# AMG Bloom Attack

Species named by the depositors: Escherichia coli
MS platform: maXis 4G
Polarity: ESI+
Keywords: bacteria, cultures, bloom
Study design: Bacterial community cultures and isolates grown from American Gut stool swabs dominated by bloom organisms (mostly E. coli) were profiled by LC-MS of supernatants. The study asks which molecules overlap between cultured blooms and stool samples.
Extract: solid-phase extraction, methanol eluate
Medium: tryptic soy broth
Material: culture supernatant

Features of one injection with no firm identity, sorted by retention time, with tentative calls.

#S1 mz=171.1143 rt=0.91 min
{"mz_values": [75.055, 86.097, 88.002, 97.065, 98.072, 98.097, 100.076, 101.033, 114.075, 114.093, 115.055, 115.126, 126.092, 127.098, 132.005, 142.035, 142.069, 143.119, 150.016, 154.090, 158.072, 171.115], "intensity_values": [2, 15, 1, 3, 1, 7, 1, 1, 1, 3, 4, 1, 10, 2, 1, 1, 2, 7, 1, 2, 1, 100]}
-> Mass differences fit CO to 143.119, CH3NO to 126.092. Tentative formulas, best first: C8H15N2O2+ (score 0.84, explains 63%). Under C8H15N2O2+: fragments: 143.119 C7H15N2O+, 126.092 C7H12NO+, 101.033 C3H5N2O2+, 100.076 C5H10NO+, 98.097 C6H12N+, 97.065 C6H9O+, 86.097 C5H12N+, 75.055 C2H7N2O+. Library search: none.

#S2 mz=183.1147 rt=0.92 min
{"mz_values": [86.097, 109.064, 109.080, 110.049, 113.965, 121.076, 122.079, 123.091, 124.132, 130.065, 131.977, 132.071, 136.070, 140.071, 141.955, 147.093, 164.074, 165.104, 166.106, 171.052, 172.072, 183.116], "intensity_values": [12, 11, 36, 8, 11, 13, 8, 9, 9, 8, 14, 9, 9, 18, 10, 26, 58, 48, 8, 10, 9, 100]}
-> Mass differences fit H2O to 165.104, 2 H2O to 147.093. Low-mass fragments fit 86.097 C5H12N+. Formula: undetermined. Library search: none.

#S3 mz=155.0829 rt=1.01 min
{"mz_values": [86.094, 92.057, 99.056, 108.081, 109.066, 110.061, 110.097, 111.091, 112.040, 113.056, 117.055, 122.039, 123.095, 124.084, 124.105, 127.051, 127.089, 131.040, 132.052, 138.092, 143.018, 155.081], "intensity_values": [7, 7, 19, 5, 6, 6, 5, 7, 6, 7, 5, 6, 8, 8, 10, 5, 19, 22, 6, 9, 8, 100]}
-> Tentative composition C7H11N2O2+. A better scan would help confirm this.

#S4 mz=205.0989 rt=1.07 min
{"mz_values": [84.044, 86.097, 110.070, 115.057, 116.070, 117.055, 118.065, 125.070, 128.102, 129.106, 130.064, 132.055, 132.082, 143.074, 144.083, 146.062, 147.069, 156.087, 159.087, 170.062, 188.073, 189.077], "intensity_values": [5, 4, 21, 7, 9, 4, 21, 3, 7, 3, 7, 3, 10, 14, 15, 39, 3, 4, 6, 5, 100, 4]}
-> Composition C11H13N2O2+; not identified further. A better scan would help confirm this.

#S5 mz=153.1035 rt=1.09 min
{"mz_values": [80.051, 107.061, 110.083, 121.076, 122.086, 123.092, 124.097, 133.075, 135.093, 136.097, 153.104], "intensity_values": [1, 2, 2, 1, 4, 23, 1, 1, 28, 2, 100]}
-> Mass differences fit H2O to 135.093, CH2O to 123.092. Tentative formulas, best first: C8H13N2O+ (score 0.80, explains 78%). The first would be C8H12N2O as [M+H]+. Under C8H13N2O+: fragments: 135.093 C8H11N2+, 123.092 C7H11N2+, 121.076 C7H9N2+, 107.061 C6H7N2+. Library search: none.

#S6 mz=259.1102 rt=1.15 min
{"mz_values": [84.045, 84.082, 86.096, 91.054, 110.072, 120.082, 127.086, 129.105, 130.062, 143.118, 146.064, 147.120, 155.082, 158.065, 175.088, 186.092, 188.075, 197.131, 231.119, 241.155, 245.091, 259.114], "intensity_values": [14, 12, 9, 32, 17, 100, 11, 8, 11, 7, 12, 8, 13, 7, 36, 18, 25, 10, 44, 7, 42, 14], "annotation": ["C4H6NO+ (C10H9NO2 lost)", "C5H10N+ (C9H5NO3 lost)", "", "C7H7+ (C7H8N2O3 lost)", "", "C8H10N+ (C6H5NO3 lost)", "C6H11N2O+ (C8H4O2 lost)", "", "", "", "", "", "C7H11N2O2+ (C7H4O lost)", "", "C10H11N2O+ (C4H4O2 lost)", "C12H12NO+ (C2H3NO2 lost)", "", "", "", "", "C13H13N2O3+ (CH2 lost)", ""]}
-> Tentative composition C14H15N2O3+. Estimated probability 0.64.

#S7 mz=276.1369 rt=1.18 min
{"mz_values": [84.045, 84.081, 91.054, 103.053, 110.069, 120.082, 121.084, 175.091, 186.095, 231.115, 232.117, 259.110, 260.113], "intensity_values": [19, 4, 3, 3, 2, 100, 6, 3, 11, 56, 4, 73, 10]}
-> Composition C14H18N3O3+; not identified further.

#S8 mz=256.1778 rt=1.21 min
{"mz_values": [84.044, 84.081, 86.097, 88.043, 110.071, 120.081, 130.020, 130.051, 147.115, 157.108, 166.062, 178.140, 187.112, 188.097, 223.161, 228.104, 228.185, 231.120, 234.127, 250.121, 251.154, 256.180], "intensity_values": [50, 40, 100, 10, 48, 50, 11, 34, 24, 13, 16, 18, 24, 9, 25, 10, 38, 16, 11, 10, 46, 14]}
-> Low-mass fragments fit 120.081 C8H10N+, 86.097 C5H12N+, 84.081 C5H10N+. Formula: undetermined. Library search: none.

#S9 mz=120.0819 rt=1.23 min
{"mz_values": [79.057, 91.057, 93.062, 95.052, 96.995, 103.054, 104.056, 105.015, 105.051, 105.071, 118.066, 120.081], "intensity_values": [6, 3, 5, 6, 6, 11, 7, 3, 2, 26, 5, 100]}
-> Composition C8H10N+; not identified further. A better scan would help confirm this.

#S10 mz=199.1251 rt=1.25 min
{"mz_values": [79.054, 91.052, 97.078, 103.055, 105.070, 106.072, 125.069, 145.060, 153.066, 154.066, 155.121, 167.043, 172.094, 176.051, 180.125, 184.787, 199.124], "intensity_values": [6, 3, 2, 2, 100, 5, 2, 3, 11, 5, 2, 2, 2, 3, 4, 2, 36], "annotation": ["C6H7+ (C7H8N2 lost)", "", "", "", "C8H9+ (C5H6N2 lost)", "", "", "", "", "C11H8N+ (C2H7N lost)", "", "", "", "", "", "", "C13H15N2+ precursor"]}
-> [M]+ of C13H15N2; best candidate, uncertain: 1-[(3-methylphenyl)methyl]pyridin-1-ium-2-amine, Cc1cccc(C[n+]2ccccc2N)c1. A better scan would help confirm this. Estimated probability 0.56.
Chance of each structure: 1-[(3-methylphenyl)methyl]pyridin-1-ium-2-amine, Cc1cccc(C[n+]2ccccc2N)c1 as [M]+: 56% | 1-[(3-methylphenyl)methyl]pyridin-4-imine, Cc1cccc(Cn2ccc(=N)cc2)c1 as [M]+: 8% | other: 36%

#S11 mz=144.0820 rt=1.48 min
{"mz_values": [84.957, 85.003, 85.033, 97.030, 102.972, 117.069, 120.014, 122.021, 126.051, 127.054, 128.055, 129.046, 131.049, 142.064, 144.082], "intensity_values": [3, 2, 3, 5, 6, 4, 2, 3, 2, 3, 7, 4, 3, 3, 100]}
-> Composition C10H10N+; not identified further. A better scan would help confirm this.

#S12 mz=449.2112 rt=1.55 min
{"mz_values": [84.081, 104.053, 116.070, 119.050, 129.103, 130.087, 136.076, 147.078, 173.094, 185.094, 203.104, 244.132, 244.165, 247.114, 261.126, 262.132, 286.170, 300.174, 316.136, 317.685, 318.172, 318.670], "intensity_values": [22, 18, 17, 14, 48, 17, 74, 22, 23, 14, 14, 55, 11, 17, 72, 13, 25, 16, 11, 100, 76, 34], "annotation": ["C5H10N+", "C4H10NS+", "C5H10NO2+", "C8H7O+", "C6H13N2O+", "C6H12NO2+", "C8H10NO+", "", "", "", "C8H15N2O4+", "C15H18NO2+", "C11H22N3O3+", "C15H19OS+", "C11H21N2O3S+ (C7H12N2O4 lost)", "", "", "", "C14H22NO7+ (C4H11N3S lost)", "", "C15H28NO4S+ (C3H5N3O3 lost)", ""]}
-> Tentative composition C18H33N4O7S+. A better scan would help confirm this. Estimated probability 0.64.
Chance of each structure for C18H32N4O7S [M+H]+: CSCCC(NC(=O)C(NC(=O)C(N)C(C)O)C(C)O)C(=O)N1CCCC1C(=O)O: 21% | other: 79%

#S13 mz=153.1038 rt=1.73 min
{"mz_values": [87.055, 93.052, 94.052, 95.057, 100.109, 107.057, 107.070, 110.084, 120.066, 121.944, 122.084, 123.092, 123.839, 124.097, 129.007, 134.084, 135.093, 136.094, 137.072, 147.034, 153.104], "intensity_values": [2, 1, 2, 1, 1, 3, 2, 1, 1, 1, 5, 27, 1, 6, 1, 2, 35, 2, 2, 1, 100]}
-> Mass differences fit H2O to 135.093, CH2O to 123.092. Tentative formulas, best first: C8H13N2O+ (score 0.67, explains 56%). The first would be C8H12N2O as [M+H]+. Under C8H13N2O+: peaks explained: 135.093 C8H11N2+, 123.092 C7H11N2+, 87.055 C3H7N2O+. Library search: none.

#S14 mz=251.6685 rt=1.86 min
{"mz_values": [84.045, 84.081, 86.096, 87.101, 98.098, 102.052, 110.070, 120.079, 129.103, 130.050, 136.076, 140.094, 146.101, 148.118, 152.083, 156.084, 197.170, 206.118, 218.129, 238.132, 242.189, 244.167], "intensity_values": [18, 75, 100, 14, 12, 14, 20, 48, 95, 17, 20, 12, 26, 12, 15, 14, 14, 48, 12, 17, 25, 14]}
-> Formula: undetermined. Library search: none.

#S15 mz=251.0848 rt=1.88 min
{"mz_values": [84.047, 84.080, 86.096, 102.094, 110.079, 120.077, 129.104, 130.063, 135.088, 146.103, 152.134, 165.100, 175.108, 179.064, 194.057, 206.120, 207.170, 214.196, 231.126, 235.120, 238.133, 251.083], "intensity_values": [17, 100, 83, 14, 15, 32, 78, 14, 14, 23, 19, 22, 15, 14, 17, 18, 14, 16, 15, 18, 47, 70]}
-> Tentative composition C10H16N2NaO2S+. Another ion of the same compound would help confirm this.

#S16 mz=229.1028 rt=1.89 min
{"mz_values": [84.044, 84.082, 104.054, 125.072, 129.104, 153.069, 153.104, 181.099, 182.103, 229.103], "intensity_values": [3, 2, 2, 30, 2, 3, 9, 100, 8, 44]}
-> Tentative composition C10H17N2O2S+.

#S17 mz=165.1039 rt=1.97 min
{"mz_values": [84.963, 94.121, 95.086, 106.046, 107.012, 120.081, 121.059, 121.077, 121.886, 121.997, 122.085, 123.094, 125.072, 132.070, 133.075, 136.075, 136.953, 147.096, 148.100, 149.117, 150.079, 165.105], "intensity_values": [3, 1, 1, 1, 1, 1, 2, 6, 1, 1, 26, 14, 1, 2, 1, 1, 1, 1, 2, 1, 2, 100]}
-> Mass differences fit C2H2O to 123.094. Low-mass fragments fit 95.086 C7H11+. Tentative formulas, best first: C7H18O2P+ (score 0.73, explains 55%). The first would be C7H17O2P as [M+H]+. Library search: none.

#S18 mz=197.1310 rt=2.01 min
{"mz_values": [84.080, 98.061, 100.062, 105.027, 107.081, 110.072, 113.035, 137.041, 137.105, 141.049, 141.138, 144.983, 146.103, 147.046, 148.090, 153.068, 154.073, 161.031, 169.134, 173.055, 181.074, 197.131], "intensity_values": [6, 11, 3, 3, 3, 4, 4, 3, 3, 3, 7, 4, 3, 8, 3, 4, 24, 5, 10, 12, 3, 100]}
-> Mass differences fit CO to 169.134. Formula: undetermined. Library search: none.

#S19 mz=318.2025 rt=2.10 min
{"mz_values": [84.043, 84.081, 86.096, 91.055, 102.055, 110.074, 116.071, 120.079, 129.103, 130.050, 130.067, 136.077, 153.067, 156.077, 173.129, 201.126, 244.130, 244.173, 253.176, 270.195, 286.166, 292.170], "intensity_values": [5, 20, 38, 5, 7, 10, 7, 9, 12, 8, 8, 16, 7, 8, 100, 21, 13, 6, 10, 11, 10, 5], "annotation": ["C4H6NO+", "C5H10N+", "C5H12N+", "C7H7+", "C4H8NO2+", "", "C5H10NO2+", "C8H10N+ (C6H18N2O5 lost)", "C6H13N2O+ (C8H15NO4 lost)", "C5H8NO3+ (C9H20N2O2 lost)", "", "C8H10NO+ (C6H18N2O4 lost)", "C7H9N2O2+ (C7H19NO3 lost)", "", "C8H17N2O2+ (C6H11NO3 lost)", "", "", "", "C10H25N2O5+ (C4H3N lost)", "", "", ""]}
-> Likely formula C14H27N3O5 ([M+H]+, ion C14H28N3O5+). A better scan would help confirm this. Estimated probability 0.93.

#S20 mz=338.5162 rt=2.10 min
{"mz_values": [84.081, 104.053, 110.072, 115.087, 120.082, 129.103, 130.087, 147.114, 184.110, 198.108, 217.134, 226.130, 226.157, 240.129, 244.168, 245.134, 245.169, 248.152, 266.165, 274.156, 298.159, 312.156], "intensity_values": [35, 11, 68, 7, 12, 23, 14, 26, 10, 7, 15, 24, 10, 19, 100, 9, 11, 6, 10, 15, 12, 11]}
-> Low-mass fragments fit 130.087 C6H12NO2+, 115.087 C5H11N2O+, 84.081 C5H10N+. Formula: undetermined. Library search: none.

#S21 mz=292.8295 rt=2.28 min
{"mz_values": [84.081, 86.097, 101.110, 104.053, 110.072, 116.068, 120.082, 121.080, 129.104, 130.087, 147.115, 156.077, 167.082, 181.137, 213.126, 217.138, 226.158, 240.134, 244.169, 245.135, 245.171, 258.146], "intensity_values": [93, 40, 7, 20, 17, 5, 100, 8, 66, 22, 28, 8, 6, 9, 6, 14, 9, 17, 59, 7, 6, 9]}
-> Low-mass fragments fit 86.097 C5H12N+, 84.081 C5H10N+. Formula: undetermined. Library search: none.

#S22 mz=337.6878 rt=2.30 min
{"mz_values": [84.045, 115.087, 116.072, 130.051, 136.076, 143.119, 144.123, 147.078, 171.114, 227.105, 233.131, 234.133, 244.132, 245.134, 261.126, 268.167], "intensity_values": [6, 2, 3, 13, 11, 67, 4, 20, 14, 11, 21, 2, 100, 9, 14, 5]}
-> Low-mass fragments fit 84.045 C4H6NO+. Formula: undetermined. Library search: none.
